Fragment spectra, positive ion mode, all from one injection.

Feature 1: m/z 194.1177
(58.0656,17.20)(C3H8N+) (89.0598,6.55) (107.0494,2.25)(C7H7O+ (C4H9NO lost)) (135.0442,52.69)(C8H7O2+ (C3H9N lost)) (136.0473,2.48) (194.1177,100.00)(precursor)
Interpretation: C11H16NO2+; most likely C11H16NO2 as [M]+. No structure assigned. Estimated probability 0.87. Eluted at 3.0 min.
Structure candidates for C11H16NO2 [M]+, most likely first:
(4-carboxyphenyl)methyl-trimethylazanium, C[N+](C)(C)Cc1ccc(C(=O)O)cc1 (0.57)
(3-carboxyphenyl)methyl-trimethylazanium, C[N+](C)(C)Cc1cccc(C(=O)O)c1 (0.06)
not listed (0.37)

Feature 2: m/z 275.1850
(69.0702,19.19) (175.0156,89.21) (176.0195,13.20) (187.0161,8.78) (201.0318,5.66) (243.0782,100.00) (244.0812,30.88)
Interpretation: Composition C14H27O5+; not identified further. A better scan would help confirm this. Some main peaks are unassigned, so the spectrum may be mixed. Eluted at 3.0 min.

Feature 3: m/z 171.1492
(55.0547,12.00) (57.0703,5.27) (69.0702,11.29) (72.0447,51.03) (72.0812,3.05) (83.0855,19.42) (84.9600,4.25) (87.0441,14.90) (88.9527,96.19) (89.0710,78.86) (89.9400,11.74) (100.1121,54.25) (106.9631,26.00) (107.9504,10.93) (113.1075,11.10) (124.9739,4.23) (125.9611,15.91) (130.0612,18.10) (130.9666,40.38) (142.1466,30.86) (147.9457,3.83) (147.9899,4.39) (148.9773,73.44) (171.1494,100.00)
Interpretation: C9H19N2O+; most likely C9H18N2O as [M+H]+. No structure assigned. Eluted at 3.1 min.

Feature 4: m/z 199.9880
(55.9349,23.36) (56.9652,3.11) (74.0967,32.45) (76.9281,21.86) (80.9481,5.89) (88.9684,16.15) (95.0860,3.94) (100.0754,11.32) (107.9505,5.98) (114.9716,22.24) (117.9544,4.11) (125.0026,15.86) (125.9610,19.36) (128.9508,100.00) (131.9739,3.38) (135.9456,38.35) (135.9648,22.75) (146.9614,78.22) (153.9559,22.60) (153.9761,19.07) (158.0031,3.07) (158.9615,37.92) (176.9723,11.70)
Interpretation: Likely inorganic or metal-containing ion. Estimated probability 0.80. Eluted at 3.2 min.

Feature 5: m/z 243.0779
(69.0702,19.89)(C5H9+) (175.0156,100.00)(C6H8O4P+ (C5H8 lost)) (187.0151,11.20)(C7H8O4P+ (C4H8 lost)) (201.0311,5.97)(C8H10O4P+ (C3H6 lost)) (243.0784,26.44)(precursor)
Interpretation: C11H16O4P+; most likely C11H15O4P as [M+H]+. No structure assigned. Likely class: Organic phosphoric acids and derivatives. Estimated probability 0.78. Eluted at 3.2 min.
Structure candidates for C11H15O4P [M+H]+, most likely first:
CC1(C)COP(=O)(Oc2ccccc2)OC1 (0.49)
CC1(C)CCOP(=O)(Oc2ccccc2)O1 (0.08)
CC1CC(C)OP(=O)(Oc2ccccc2)O1 (0.03)
not listed (0.40)

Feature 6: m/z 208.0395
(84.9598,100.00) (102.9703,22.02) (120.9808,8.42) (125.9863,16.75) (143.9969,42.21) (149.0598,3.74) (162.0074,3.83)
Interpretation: Probably not a sample metabolite as such: calcium adduct ion, CaC7H10N3O2+. Estimated probability 0.80. Eluted at 3.2 min.

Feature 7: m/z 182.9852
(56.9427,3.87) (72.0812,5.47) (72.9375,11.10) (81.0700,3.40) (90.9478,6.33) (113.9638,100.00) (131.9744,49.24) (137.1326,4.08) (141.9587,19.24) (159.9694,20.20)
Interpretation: Likely inorganic or metal-containing ion. Estimated probability 0.80. Eluted at 3.2 min.

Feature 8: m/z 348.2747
(67.0547,5.41)(C5H7+) (71.0860,5.97)(C5H11+) (81.0702,9.86)(C6H9+) (85.1013,12.15)(C6H13+) (93.0701,6.94)(C7H9+) (95.0855,11.72)(C7H11+) (97.1014,5.48)(C7H13+) (99.0802,10.19)(C6H11O+) (107.0856,6.38)(C8H11+) (109.1013,3.02) (113.0960,14.06)(C7H13O+) (121.1013,13.33)(C9H13+) (139.1120,15.22)(C9H15O+) (147.1171,7.33)(C11H15+) (151.1120,6.55)(C10H15O+) (155.1069,5.85)(C9H15O2+) (161.1329,4.69)(C12H17+) (165.1275,9.84)(C11H17O+) (183.1388,6.48)(C11H19O2+) (203.1277,12.88)(C10H19O4+) (255.0280,11.79) (277.2160,44.65)(C18H29O2+ (H9NO3 lost)) (295.2264,100.00)(C18H31O3+ (2 H2O + NH3 lost)) (296.2296,8.15) (313.2376,5.09)(C18H33O4+ (H2O + NH3 lost))
Interpretation: Tentatively the lipid FA 18:1;O3 (C18H34O5, [M+NH4]+). Estimated probability 0.57. Eluted at 3.3 min.

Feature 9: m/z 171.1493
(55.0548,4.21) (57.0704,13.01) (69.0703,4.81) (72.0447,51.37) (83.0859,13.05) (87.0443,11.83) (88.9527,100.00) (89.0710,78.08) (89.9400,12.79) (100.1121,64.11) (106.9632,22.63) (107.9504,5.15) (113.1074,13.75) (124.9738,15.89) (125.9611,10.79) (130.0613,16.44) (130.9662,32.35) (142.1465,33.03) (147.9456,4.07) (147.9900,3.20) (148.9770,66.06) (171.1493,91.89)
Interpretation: C9H19N2O+; most likely C9H18N2O as [M+H]+. No structure assigned. Eluted at 3.3 min.

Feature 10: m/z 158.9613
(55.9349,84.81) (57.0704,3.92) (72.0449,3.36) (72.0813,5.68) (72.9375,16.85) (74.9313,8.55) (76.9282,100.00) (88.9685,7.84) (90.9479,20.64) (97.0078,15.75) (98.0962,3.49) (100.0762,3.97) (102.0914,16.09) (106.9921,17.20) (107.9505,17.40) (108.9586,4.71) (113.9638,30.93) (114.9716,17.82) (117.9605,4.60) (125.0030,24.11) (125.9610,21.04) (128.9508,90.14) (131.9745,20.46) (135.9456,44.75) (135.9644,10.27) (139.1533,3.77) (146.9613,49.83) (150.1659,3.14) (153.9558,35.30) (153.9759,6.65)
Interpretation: Likely inorganic or metal-containing ion. Estimated probability 0.80. Eluted at 3.3 min.

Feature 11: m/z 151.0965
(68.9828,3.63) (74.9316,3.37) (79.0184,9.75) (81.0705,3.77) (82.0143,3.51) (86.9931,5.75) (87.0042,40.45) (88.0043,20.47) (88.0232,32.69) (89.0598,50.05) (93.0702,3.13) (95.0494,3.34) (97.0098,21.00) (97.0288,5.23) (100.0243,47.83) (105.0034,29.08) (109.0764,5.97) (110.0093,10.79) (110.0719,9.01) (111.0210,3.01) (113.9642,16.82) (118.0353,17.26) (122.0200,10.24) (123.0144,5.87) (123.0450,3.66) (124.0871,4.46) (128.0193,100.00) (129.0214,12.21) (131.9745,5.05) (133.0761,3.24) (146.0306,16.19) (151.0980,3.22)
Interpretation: Composition C6H15O4+; not identified further. Some main peaks are unassigned, so the spectrum may be mixed. Eluted at 3.3 min.

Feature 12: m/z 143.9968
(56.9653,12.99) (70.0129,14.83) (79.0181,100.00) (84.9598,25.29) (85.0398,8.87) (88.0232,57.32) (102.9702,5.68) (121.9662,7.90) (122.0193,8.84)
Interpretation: By mass alone: 79.0181 C5H3O+. No confident formula. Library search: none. Eluted at 3.3 min.

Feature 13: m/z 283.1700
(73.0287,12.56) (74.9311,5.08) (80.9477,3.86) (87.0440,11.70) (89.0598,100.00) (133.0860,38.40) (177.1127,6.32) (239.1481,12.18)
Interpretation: By mass alone: 89.0598 C4H9O2+, 87.0440 C4H7O2+, 73.0287 C3H5O2+. No confident formula. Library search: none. Eluted at 3.3 min.

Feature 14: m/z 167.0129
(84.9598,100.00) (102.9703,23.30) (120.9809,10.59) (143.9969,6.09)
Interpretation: Likely inorganic or metal-containing ion. Estimated probability 0.80. Eluted at 3.4 min.

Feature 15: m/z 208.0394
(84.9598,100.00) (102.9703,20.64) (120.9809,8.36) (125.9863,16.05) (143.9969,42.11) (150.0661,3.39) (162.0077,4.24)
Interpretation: Probably not a sample metabolite as such: calcium adduct ion, CaC7H10N3O2+. Estimated probability 0.80. Eluted at 3.4 min.

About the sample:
Source given for the study: environmental samples
Acquired on: Q Exactive
Preparation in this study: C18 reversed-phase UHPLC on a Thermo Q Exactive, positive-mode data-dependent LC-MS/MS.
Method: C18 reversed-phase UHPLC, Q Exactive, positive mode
Title: EMP 500 Metabolomics
Keywords: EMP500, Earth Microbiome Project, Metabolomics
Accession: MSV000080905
